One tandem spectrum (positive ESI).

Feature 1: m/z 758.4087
{"mzs": [167.055, 199.105, 217.134, 225.041, 227.103, 239.093, 245.129, 247.134, 268.168, 299.061, 344.182, 345.186, 359.025, 415.032, 471.233, 588.299, 589.304, 622.024], "intensities": [0.159, 0.075, 0.176, 0.085, 0.351, 0.088, 0.202, 0.081, 0.233, 0.163, 1.000, 0.088, 0.104, 0.092, 0.104, 0.277, 0.108, 0.109], "ion": ["", "", "C13H17N2O+", "", "", "C13H11N4O+", "C14H17N2O2+", "C15H19O3+", "", "", "", "", "", "", "", "C24H42N7O10+", "", ""]}
Result: Best ion formula, uncertain: C37H56N7O10+. A better scan would help confirm this. (p = 0.70). Retention 208 s.

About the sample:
Acquired on: maXis
Method: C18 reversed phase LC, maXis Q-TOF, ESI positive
Run type: blank
Dataset: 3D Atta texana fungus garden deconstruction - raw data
Tags: Atta texana, Fungus-growing Atta texana
